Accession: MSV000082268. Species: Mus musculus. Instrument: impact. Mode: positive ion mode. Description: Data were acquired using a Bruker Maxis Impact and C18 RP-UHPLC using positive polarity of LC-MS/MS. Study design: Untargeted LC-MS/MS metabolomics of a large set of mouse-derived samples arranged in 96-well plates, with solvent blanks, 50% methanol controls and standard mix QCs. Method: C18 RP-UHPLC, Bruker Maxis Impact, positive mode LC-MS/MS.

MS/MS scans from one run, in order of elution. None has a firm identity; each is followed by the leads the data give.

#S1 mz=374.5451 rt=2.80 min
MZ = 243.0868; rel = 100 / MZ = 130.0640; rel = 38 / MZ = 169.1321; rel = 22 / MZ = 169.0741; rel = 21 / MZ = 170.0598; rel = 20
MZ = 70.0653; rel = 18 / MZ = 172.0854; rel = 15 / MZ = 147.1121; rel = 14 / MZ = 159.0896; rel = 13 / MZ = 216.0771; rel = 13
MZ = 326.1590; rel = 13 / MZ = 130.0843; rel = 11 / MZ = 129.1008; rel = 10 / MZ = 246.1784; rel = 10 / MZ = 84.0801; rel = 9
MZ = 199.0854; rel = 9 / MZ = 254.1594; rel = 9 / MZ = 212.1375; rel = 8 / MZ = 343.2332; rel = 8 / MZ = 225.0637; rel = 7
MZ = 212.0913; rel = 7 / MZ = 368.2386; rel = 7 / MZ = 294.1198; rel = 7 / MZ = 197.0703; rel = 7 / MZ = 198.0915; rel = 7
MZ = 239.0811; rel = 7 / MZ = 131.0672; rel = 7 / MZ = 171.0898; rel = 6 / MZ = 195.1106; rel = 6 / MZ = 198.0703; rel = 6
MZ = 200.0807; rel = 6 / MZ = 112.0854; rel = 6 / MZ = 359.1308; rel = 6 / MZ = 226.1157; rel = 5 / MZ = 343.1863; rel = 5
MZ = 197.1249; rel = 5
Low-mass fragments fit 84.0801 C5H10N+, 70.0653 C4H8N+.

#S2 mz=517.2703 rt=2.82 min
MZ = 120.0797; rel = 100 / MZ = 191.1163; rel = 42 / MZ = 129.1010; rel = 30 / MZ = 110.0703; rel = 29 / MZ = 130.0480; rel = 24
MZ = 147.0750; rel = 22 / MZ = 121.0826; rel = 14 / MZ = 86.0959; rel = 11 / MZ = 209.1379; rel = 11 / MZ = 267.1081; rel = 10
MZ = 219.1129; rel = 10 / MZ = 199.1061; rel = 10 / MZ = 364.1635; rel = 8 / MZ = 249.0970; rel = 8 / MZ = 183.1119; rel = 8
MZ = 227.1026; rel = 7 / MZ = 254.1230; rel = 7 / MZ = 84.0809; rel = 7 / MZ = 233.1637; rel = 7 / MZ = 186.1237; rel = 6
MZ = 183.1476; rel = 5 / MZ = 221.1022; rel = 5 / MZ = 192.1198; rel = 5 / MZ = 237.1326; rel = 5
Best ion formula, uncertain: C28H38N4NaO4+. Another ion of the same compound would help confirm this.
Annotated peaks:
- 84.0809: C5H10N+
- 86.0959: C5H12N+
- 110.0703: C5H8N3+
- 120.0797: C8H10N+
- 129.1010: C6H13N2O+
- 147.0750: C5H11N2O3+
- 233.1637: C14H21N2O+
- 254.1230: C13H17N3NaO+

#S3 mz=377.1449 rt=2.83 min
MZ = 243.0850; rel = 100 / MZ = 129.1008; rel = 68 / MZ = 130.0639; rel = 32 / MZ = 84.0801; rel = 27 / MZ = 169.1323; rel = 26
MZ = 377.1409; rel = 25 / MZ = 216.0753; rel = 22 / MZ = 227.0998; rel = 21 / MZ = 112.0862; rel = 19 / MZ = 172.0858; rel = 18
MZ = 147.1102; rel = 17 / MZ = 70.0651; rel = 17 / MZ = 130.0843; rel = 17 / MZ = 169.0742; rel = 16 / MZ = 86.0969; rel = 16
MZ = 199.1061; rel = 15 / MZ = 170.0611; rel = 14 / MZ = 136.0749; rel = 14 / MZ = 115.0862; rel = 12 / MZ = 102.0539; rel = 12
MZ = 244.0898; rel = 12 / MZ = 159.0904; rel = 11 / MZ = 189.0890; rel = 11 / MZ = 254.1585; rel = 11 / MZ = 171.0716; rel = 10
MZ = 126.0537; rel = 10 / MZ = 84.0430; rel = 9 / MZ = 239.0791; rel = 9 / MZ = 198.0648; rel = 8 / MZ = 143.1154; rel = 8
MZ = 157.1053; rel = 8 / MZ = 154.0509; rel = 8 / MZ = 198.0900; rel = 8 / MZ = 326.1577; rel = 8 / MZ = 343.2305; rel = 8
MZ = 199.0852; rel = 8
Tentatively Riboflavin, Cc1cc2nc3c(=O)[nH]c(=O)nc-3n(CC(O)C(O)C(O)CO)c2cc1C (C17H20N4O6, [M+H]+). Class: Pteridines and derivatives.
Annotated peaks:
- 70.0651: C4H8N+
- 84.0430: C4H6NO+
- 84.0801: C5H10N+
- 86.0969: C5H12N+
- 102.0539: C4H8NO2+
- 112.0862: C5H10N3+
- 115.0862: C5H11N2O+
- 126.0537: C6H8NO2+
- 129.1008: C6H13N2O+
- 130.0639: C9H8N+
- 136.0749: C8H10NO+
- 143.1154: C7H15N2O+
- 147.1102: C6H15N2O2+
- 159.0904: C10H11N2+
- 169.0742: C11H9N2+
- 169.1323: C9H17N2O+
- 172.0858: C10H10N3+
- 189.0890: C12H13O2+ (loss of C5H8N4O4)
- 198.0648: C11H8N3O+ (loss of C6H13NO5)
- 198.0900: C13H12NO+ (loss of C4H9N3O5)
- 199.0852: C12H11N2O+ (loss of C5H10N2O5)
- 199.1061: C9H15N2O3+ (loss of C8H6N2O3)
- 216.0753: C11H10N3O2+ (loss of C6H11NO4)
- 227.0998: C10H15N2O4+ (loss of C7H6N2O2)
- 239.0791: C14H11N2O2+ (loss of C3H10N2O4)
- 377.1409: C17H21N4O6+ precursor
Possible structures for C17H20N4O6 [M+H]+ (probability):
- 60% Riboflavin, Cc1cc2nc3c(=O)[nH]c(=O)nc-3n(CC(O)C(O)C(O)CO)c2cc1C
- 9% Cc1cc2nc(-c3nnco3)c(=O)n(CC(O)C(O)C(O)CO)c2cc1C
- 9% Cc1cc2nc3[nH]c(=O)n(CC(O)C(O)C(O)CO)c(=O)c3nc2cc1C
- 7% Cc1cccc2c1nc1c(=O)n(C)c(=O)nc-1n2CC(O)C(O)C(O)CO
- 15% other

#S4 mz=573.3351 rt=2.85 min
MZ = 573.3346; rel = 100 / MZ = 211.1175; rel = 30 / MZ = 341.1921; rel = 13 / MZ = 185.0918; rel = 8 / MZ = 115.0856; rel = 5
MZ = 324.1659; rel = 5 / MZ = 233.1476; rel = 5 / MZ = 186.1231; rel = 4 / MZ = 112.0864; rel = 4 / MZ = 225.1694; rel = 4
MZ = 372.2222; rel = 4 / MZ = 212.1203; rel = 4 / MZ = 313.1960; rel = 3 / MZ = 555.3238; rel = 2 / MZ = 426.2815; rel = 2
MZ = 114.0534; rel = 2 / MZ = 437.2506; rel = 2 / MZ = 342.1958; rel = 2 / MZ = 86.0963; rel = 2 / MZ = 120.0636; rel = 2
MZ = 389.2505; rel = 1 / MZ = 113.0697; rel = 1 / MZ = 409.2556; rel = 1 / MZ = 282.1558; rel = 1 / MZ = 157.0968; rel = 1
Ion C24H45N8O8+, likely [M+H]+ of C24H44N8O8; structure open.
Annotated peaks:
- 86.0963: C5H12N+
- 112.0864: C5H10N3+
- 113.0697: C5H9N2O+
- 114.0534: C5H8NO2+
- 115.0856: C5H11N2O+
- 157.0968: C7H13N2O2+
- 185.0918: C8H13N2O3+
- 186.1231: C8H16N3O2+
- 225.1694: C11H21N4O+
- 555.3238: C24H43N8O7+ (loss of H2O)
- 573.3346: C24H45N8O8+ precursor

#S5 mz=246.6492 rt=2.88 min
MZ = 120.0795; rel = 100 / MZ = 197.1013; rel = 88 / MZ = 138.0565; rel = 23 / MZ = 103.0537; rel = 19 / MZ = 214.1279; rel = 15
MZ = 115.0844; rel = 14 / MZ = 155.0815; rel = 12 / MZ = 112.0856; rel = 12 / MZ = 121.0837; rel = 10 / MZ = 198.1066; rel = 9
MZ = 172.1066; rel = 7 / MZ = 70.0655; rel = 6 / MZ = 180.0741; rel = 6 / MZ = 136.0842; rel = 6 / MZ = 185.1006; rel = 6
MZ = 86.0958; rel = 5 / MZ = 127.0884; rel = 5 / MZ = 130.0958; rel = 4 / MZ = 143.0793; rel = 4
Unknown.

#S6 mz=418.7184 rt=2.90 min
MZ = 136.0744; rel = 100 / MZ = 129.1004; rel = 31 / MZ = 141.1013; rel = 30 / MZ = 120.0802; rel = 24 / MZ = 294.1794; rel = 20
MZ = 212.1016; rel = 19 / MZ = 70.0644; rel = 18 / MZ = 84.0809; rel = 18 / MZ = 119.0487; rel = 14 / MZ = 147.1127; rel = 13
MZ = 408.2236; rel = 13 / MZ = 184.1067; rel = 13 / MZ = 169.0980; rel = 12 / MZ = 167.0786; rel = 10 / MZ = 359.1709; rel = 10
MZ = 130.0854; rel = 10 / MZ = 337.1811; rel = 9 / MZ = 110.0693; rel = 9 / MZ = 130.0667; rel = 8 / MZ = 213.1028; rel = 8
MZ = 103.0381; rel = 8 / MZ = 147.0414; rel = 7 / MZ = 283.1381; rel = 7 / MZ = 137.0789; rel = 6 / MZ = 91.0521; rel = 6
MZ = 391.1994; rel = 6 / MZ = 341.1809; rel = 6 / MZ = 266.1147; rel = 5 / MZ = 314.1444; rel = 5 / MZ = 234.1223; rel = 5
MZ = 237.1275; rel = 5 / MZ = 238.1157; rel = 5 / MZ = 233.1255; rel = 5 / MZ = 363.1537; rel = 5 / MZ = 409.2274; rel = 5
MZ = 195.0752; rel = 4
Low-mass fragments fit 103.0381 C4H7O3+, 84.0809 C5H10N+, 70.0644 C4H8N+.

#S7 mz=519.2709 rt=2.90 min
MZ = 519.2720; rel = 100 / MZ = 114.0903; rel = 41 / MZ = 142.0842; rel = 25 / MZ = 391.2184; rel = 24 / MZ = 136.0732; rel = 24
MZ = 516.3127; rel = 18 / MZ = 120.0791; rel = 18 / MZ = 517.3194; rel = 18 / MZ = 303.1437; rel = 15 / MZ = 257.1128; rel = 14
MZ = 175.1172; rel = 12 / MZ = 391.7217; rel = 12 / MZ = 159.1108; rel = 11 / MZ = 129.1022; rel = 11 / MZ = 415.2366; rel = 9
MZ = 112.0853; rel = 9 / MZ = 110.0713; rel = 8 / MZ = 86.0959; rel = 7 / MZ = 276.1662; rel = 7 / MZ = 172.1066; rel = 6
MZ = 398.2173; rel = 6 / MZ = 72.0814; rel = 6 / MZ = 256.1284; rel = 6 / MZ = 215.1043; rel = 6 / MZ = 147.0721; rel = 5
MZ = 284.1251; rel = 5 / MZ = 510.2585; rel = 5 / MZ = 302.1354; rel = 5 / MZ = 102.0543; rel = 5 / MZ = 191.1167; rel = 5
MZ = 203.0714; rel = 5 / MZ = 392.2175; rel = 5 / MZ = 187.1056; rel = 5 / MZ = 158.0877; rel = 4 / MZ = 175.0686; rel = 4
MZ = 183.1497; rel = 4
Low-mass fragments fit 102.0543 C4H8NO2+, 86.0959 C5H12N+, 72.0814 C4H10N+.

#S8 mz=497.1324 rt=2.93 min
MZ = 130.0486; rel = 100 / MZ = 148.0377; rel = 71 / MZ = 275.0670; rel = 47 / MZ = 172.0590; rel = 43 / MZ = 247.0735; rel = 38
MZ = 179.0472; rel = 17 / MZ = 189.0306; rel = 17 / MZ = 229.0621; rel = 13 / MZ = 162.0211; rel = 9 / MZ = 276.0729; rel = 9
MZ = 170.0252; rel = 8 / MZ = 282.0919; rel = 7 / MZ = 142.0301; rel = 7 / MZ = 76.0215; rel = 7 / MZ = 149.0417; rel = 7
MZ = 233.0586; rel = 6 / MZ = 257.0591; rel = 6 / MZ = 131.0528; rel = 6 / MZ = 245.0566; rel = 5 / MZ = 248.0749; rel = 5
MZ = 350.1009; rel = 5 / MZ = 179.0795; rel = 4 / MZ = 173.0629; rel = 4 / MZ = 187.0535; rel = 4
Ion C20H25N4O9S+, likely [M+H]+ of C20H24N4O9S; structure open.
Annotated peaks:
- 76.0215: C2H6NS+
- 130.0486: C5H8NO3+
- 148.0377: C8H6NO2+
- 162.0211: C5H8NO3S+
- 170.0252: C7H8NO2S+
- 172.0590: C7H10NO4+
- 179.0795: C9H11N2O2+
Possible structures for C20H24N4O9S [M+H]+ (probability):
- 10% CC(=O)NC(CCC(=O)NC(CSC(=O)c1ccccc1NC=O)C(=O)NCC(=O)O)C(=O)O (in silico)
- 90% other

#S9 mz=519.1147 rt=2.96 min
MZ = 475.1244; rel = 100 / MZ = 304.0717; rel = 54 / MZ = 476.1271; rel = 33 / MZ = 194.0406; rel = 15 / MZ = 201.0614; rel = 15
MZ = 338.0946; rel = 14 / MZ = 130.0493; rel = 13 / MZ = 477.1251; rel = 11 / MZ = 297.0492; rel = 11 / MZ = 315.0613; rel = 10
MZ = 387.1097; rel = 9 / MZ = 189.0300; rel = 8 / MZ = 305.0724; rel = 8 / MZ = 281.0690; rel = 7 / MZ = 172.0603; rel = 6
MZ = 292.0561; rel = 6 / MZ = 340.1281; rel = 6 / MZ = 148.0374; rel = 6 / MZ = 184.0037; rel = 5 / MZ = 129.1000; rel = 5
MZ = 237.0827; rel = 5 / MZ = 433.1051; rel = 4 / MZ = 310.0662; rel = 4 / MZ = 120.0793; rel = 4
Ion C20H24N4NaO9S+, likely [M+Na]+ of C20H24N4O9S; structure open. Class: Carboxylic acids and derivatives. Another ion of the same compound would help confirm this.
Annotated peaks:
- 129.1000: C6H13N2O+
- 130.0493: C5H8NO3+
- 172.0603: C7H10NO4+
- 475.1244: C19H24N4NaO7S+ (loss of CO2)

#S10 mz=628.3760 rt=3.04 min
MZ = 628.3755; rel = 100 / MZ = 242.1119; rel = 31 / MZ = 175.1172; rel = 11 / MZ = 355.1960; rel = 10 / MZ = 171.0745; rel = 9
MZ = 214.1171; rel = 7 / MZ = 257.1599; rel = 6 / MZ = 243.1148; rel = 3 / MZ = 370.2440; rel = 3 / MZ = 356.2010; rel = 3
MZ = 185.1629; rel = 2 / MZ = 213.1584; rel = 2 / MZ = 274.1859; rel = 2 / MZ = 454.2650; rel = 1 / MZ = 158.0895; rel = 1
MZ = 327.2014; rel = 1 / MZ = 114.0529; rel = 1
Ion C27H50N9O8+, likely [M+H]+ of C27H49N9O8; structure open. Class: Carboxylic acids and derivatives.
Annotated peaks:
- 175.1172: C6H15N4O2+
- 185.1629: C10H21N2O+
- 213.1584: C11H21N2O2+
- 214.1171: C9H16N3O3+
- 257.1599: C11H21N4O3+
- 274.1859: C11H24N5O3+
- 355.1960: C16H27N4O5+
- 628.3755: C27H50N9O8+ precursor

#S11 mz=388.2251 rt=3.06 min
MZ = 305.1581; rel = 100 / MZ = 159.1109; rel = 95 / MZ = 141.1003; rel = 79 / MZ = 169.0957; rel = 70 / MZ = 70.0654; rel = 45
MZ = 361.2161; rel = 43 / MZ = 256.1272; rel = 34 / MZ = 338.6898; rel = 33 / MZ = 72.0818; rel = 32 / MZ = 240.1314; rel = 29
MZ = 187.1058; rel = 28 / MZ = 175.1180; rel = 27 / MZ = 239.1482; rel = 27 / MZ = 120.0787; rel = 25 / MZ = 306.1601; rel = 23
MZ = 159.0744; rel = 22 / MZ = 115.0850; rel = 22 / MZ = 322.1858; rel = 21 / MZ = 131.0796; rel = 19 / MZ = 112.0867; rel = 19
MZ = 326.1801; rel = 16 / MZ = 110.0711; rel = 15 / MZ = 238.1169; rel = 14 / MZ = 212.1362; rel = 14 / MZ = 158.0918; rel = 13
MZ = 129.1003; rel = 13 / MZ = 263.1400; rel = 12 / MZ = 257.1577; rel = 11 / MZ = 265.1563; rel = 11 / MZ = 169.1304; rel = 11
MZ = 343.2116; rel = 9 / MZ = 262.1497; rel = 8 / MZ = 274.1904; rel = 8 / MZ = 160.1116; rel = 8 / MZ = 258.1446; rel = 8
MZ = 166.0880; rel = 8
Mass differences fit HCN to 361.2161. Low-mass fragments fit 131.0796 C5H11N2O2+, 115.0850 C5H11N2O+, 72.0818 C4H10N+, 70.0654 C4H8N+.

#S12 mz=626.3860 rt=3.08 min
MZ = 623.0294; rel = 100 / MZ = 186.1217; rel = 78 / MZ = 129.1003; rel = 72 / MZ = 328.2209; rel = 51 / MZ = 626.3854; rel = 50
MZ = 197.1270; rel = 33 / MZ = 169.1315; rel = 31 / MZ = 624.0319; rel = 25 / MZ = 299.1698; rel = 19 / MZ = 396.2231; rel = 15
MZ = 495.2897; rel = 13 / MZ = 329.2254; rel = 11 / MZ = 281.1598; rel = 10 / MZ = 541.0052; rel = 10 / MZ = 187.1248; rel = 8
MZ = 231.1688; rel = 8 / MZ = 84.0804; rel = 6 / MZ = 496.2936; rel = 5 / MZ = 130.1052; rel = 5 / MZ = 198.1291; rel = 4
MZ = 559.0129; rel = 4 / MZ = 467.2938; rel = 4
Ion C29H52N7O8+, likely [M+H]+ of C29H51N7O8; structure open.
Annotated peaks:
- 84.0804: C5H10N+
- 169.1315: C9H17N2O+
- 186.1217: C8H16N3O2+
- 197.1270: C10H17N2O2+
- 231.1688: C11H23N2O3+
- 396.2231: C18H30N5O5+
- 626.3854: C29H52N7O8+ precursor

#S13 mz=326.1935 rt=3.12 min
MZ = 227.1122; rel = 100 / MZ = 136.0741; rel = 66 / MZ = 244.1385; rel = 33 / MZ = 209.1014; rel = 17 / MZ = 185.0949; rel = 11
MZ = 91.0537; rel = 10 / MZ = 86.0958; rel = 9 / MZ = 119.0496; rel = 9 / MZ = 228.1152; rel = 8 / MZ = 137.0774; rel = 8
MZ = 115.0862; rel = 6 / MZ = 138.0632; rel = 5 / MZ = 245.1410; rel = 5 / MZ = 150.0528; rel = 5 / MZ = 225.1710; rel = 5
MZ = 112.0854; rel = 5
Low-mass fragments fit 115.0862 C5H11N2O+, 86.0958 C5H12N+.

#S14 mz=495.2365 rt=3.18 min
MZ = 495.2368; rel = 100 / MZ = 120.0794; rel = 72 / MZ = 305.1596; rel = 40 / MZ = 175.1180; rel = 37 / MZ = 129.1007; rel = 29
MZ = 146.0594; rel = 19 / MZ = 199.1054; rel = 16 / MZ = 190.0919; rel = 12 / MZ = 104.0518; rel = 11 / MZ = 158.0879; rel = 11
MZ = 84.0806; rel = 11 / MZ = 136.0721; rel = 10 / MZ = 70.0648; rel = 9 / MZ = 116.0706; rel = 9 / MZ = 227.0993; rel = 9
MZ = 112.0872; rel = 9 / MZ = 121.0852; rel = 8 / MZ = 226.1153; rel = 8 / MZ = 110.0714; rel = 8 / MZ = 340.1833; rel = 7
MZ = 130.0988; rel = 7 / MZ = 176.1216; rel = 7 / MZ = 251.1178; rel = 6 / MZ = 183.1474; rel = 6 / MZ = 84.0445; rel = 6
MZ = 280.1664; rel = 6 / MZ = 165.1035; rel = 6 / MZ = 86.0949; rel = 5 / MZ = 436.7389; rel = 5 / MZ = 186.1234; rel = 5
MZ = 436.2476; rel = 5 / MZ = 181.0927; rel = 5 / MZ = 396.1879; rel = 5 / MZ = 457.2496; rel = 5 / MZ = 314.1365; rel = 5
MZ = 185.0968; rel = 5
Ion C22H35N6O5S+, likely [M+H]+ of C22H34N6O5S; structure open.
Annotated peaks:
- 70.0648: C4H8N+
- 84.0445: C4H6NO+
- 84.0806: C5H10N+
- 86.0949: C5H12N+
- 104.0518: C4H10NS+
- 110.0714: C5H8N3+
- 112.0872: C5H10N3+
- 116.0706: C5H10NO2+
- 120.0794: C8H10N+
- 129.1007: C6H13N2O+
- 146.0594: C9H8NO+
- 175.1180: C6H15N4O2+
- 181.0927: C4H13N4O4+
- 183.1474: C10H19N2O+
- 186.1234: C8H16N3O2+
- 190.0919: C5H12N5O3+
- 199.1054: C9H15N2O3+
- 495.2368: C22H35N6O5S+ precursor
Possible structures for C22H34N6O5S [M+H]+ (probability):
- 12% CSCCC(NC(C)=O)C(=O)NC(Cc1ccccc1)C(=O)NC(CCCNC(=N)N)C(=O)O (in silico)
- 88% other

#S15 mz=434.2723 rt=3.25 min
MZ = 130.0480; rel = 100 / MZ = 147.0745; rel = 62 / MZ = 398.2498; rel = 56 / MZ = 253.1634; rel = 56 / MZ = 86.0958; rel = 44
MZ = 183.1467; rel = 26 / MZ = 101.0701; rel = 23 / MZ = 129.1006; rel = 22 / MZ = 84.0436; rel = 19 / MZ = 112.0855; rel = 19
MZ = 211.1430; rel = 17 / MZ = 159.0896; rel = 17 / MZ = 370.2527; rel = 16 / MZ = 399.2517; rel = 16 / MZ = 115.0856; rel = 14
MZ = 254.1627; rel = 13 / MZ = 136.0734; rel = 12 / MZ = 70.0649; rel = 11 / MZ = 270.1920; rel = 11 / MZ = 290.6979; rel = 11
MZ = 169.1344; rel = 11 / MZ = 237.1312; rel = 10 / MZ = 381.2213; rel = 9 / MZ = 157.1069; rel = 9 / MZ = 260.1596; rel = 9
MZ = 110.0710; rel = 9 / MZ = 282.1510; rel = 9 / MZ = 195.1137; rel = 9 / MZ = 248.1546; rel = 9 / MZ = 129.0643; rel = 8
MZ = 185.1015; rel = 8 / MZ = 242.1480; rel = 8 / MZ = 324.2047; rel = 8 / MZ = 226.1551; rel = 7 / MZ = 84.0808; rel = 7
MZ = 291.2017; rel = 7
Mass differences fit 2 H2O to 398.2498, CH2O2 + H2O to 370.2527. Low-mass fragments fit 147.0745 C5H11N2O3+, 115.0856 C5H11N2O+, 101.0701 C4H9N2O+, 86.0958 C5H12N+, 84.0808 C5H10N+, 70.0649 C4H8N+.

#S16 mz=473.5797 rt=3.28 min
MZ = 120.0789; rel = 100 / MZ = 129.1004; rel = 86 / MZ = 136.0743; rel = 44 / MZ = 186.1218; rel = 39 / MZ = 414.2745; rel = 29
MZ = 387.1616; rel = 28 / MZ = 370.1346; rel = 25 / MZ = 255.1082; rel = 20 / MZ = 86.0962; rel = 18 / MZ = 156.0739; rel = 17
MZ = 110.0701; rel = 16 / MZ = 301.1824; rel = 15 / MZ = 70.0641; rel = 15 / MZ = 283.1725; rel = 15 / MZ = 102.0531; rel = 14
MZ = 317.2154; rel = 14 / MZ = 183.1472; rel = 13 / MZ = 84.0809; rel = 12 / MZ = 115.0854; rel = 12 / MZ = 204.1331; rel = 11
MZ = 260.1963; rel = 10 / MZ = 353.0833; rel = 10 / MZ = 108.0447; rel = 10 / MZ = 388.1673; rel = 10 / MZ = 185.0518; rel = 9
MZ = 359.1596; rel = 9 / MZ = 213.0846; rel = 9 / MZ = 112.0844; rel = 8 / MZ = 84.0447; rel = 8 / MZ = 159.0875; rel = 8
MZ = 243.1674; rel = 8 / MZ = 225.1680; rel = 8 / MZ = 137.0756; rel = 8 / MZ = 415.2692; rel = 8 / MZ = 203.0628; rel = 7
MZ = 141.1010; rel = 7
Low-mass fragments fit 115.0854 C5H11N2O+, 102.0531 C4H8NO2+, 86.0962 C5H12N+, 84.0809 C5H10N+, 84.0447 C4H6NO+, 70.0641 C4H8N+.
